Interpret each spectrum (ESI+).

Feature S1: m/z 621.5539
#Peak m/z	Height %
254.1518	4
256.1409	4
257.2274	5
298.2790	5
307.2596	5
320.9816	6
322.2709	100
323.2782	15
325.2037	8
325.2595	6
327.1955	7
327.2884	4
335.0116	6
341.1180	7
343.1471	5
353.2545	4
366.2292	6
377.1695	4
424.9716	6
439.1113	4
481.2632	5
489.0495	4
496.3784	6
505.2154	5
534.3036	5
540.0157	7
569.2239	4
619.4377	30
Best ion formula, uncertain: C36H74N2NaO4+. This ion alone may not settle the call. Confidence 0.82. It comes off at 450 s.
Fragment ions: 322.2709 C18H37NNaO2+

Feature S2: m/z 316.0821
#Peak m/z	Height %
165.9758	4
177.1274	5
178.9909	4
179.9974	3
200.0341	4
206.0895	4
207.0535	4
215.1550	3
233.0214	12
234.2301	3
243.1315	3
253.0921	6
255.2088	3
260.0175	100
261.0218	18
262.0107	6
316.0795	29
Tentative formulas, best first: C16H14NO6+ (score 0.13, explains 27%). It comes off at 452 s.

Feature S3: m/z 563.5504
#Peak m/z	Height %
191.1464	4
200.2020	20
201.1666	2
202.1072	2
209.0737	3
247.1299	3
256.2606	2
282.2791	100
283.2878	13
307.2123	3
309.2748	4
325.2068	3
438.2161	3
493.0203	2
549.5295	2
Best ion formula, uncertain: C36H71N2O2+. This scan alone may not settle the call. Confidence 0.81. It comes off at 469 s.
Fragment ions: 282.2791 C18H36NO+

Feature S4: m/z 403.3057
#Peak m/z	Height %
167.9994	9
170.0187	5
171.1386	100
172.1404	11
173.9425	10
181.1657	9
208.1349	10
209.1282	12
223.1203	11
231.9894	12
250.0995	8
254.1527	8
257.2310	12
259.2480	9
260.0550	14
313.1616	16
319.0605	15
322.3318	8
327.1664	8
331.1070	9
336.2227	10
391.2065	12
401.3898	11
Best ion formula, uncertain: C22H43O6+. This scan alone may not settle the call. It comes off at 494 s.

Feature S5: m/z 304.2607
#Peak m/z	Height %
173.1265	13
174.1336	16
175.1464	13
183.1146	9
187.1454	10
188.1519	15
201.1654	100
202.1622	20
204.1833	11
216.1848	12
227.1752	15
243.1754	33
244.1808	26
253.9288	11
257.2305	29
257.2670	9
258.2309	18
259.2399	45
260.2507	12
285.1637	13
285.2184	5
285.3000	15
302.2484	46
The ion is C18H35NNaO+. This ion alone may not settle the call. Some main peaks are unassigned, so the spectrum may be mixed. It comes off at 469 s.

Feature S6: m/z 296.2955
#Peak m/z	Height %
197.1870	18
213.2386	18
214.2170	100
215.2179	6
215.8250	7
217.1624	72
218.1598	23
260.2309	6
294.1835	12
Best ion formula, uncertain: C19H38NO+. This scan alone may not settle the call. Some main peaks are unassigned, so the spectrum may be mixed. It comes off at 491 s.

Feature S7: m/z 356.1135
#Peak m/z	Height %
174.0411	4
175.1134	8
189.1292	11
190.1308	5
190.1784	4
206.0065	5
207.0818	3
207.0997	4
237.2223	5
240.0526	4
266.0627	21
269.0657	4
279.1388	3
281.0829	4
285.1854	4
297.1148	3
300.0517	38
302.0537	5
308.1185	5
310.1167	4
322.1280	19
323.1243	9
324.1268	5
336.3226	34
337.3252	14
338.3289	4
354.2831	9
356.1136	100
Best ion formula, uncertain: C20H22NOS2+. This scan alone may not settle the call. It comes off at 463 s.

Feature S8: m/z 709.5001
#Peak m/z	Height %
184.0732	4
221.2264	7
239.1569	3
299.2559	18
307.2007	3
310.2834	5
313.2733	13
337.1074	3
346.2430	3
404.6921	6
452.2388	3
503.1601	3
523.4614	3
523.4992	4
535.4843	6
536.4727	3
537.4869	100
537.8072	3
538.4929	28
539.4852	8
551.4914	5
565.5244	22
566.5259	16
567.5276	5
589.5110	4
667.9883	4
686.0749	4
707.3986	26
Likely formula C37H73O10P ([M+H]+, ion C37H74O10P+). Class: Glycerophospholipids. Confidence 0.87. It comes off at 473 s.
Fragment ions: 221.2264 C16H29+; 313.2733 C19H37O3+; 535.4843 C31H68O4P+; 537.4869 C34H65O4+

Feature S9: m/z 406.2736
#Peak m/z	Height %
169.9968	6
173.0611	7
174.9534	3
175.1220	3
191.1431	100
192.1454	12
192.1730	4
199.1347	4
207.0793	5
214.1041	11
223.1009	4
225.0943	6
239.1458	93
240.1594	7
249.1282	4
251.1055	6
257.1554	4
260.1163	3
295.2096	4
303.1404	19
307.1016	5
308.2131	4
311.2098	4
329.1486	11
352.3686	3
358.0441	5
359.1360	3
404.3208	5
Best ion formula, uncertain: C27H36NO2+. Some main peaks are unassigned, so the spectrum may be mixed. It comes off at 444 s.

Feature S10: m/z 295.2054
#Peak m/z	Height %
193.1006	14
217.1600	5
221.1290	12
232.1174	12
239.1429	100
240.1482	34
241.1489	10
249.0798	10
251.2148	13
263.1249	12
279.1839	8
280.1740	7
Losses from the precursor: CO2 to 251.2148, C4H8 to 239.1429. It comes off at 454 s.

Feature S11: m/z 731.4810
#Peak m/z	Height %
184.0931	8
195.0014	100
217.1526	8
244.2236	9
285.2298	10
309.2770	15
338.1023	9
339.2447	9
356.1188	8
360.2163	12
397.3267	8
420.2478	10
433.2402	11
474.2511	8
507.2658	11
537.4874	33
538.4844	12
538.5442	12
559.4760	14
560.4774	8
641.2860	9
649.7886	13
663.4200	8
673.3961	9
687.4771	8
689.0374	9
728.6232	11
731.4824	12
Best ion formula, uncertain: C37H73NaO10P+. This scan alone may not settle the call. It comes off at 464 s.

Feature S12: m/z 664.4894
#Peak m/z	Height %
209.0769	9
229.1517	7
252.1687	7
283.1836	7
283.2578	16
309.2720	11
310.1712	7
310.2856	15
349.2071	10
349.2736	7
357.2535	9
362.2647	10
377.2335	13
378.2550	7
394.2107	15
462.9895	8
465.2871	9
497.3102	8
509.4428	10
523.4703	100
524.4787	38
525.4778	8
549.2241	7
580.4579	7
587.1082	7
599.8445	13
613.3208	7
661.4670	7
Best ion formula, uncertain: C35H71NO8P+. Class: Glycerophospholipids. Confidence 0.79. It comes off at 458 s.
Fragment ions: 349.2736 C22H37O3+; 357.2535 C20H38O3P+; 523.4703 C33H63O4+

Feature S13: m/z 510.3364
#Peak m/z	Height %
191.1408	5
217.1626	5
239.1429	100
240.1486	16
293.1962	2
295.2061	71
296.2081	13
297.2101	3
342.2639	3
Likely formula C35H40O2 ([M+NH4]+, ion C35H44NO2+). This scan alone may not settle the call. Confidence 0.79. It comes off at 487 s.
Fragment ions: 239.1429 C17H19O+; 295.2061 C21H27O+

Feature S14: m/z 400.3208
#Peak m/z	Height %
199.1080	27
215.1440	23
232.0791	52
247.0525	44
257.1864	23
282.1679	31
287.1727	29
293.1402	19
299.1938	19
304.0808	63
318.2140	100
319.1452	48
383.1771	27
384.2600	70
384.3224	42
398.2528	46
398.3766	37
Best ion formula, uncertain: C26H42NO2+. This scan alone may not settle the call. It comes off at 479 s.

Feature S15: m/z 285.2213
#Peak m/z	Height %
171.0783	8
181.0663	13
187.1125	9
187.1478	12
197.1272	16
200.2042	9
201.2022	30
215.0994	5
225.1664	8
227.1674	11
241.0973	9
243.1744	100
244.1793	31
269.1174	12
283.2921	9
Best ion formula, uncertain: C20H29O+. It comes off at 466 s.

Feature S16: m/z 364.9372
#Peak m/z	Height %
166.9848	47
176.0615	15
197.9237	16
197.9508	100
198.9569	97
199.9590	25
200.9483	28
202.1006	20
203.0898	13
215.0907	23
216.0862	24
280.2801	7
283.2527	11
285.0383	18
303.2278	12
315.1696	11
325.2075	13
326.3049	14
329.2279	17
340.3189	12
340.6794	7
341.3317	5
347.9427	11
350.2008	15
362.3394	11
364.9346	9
Reads as inorganic or metal-containing ion. This scan alone may not settle the call. Confidence 0.62. It comes off at 457 s.

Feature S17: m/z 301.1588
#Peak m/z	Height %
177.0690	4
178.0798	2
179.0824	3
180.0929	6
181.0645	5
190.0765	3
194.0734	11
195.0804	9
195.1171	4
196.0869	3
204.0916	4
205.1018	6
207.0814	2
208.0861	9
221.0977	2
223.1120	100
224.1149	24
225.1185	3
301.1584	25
Tentative formulas, best first: C22H21O+ (score 0.80, explains 47%). Assuming C22H21O+: peaks explained: 223.1120 C16H15O+, 205.1018 C16H13+, 195.1171 C15H15+, 195.0804 C14H11O+, 181.0645 C13H9O+. Losses from the precursor: C6H6 to 223.1120. It comes off at 488 s.

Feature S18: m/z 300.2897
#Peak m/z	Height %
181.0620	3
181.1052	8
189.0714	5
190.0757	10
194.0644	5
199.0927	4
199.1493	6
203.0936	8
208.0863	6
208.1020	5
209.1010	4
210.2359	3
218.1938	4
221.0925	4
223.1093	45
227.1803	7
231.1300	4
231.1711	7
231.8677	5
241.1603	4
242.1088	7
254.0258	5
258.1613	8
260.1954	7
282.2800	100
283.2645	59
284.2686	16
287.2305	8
Likely formula C18H37NO2 ([M+H]+, ion C18H38NO2+). It comes off at 450 s.

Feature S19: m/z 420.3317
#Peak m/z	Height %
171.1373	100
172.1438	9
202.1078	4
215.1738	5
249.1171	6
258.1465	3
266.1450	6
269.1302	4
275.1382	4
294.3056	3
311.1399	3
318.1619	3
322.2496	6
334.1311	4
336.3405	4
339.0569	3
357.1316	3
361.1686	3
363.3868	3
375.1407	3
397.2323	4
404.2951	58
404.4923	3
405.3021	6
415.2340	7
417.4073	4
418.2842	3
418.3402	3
Best ion formula, uncertain: C22H46NO6+. This scan alone may not settle the call. Confidence 0.72. It comes off at 494 s.
Fragment ions: 171.1373 C10H19O2+; 202.1078 C9H16NO4+

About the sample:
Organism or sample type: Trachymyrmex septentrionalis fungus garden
MS platform: maXis
Run details: material: fungus garden; extract: dichloromethane/methanol; method: C18 reversed phase, ESI, maXis Q-TOF
Study: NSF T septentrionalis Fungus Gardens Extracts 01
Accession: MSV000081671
